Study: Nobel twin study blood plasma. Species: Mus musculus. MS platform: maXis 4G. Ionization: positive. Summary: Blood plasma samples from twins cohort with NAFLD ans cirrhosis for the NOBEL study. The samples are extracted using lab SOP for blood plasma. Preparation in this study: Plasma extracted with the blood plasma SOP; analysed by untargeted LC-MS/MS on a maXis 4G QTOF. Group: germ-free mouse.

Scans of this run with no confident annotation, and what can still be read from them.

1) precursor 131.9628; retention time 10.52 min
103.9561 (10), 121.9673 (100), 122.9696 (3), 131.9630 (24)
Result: Likely inorganic or metal-containing ion.

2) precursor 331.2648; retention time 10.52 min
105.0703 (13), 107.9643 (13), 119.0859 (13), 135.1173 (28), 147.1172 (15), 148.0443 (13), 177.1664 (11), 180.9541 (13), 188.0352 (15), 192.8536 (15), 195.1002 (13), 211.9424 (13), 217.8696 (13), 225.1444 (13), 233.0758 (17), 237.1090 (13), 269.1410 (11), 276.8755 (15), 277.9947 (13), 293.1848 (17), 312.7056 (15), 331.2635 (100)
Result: Composition C22H35O2+; not identified further. This scan alone may not settle the call. Some main peaks are unassigned, so the spectrum may be mixed.

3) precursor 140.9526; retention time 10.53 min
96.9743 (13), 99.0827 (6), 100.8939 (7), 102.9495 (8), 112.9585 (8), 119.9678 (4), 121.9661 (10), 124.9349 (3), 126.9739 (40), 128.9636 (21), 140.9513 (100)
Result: Likely inorganic or metal-containing ion.

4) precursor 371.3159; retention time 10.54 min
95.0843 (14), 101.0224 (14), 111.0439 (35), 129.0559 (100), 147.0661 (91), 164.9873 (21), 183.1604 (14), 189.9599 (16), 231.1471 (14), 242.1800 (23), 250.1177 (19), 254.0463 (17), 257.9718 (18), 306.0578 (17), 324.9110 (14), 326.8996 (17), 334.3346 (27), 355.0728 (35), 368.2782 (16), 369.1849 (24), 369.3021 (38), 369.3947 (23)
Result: Composition C22H43O4+; not identified further. This scan alone may not settle the call. Some main peaks are unassigned, so the spectrum may be mixed.

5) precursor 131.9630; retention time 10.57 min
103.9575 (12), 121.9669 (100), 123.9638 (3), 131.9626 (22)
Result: Likely inorganic or metal-containing ion.

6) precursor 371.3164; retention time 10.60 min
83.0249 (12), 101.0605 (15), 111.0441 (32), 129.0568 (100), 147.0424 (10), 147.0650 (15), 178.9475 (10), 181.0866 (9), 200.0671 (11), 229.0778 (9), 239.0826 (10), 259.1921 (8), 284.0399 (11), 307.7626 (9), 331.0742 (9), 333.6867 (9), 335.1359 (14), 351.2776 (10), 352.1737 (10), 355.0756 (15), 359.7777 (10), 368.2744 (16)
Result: Tentative composition C22H43O4+. Some main peaks are unassigned, so the spectrum may be mixed.

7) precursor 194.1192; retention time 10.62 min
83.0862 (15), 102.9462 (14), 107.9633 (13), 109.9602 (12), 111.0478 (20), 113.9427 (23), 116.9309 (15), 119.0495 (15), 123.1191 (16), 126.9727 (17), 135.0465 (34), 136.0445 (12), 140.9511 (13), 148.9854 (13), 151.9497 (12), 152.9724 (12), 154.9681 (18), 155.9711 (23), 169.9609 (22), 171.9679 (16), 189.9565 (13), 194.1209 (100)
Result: Losses from the precursor: C3H9N to 135.0465.

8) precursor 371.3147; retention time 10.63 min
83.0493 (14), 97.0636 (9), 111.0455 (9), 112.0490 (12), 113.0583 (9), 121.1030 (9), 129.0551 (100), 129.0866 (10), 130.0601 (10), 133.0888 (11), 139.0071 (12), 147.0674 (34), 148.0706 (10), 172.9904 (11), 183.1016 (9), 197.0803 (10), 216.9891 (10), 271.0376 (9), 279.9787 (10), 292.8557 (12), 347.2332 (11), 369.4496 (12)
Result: Tentative composition C22H43O4+.
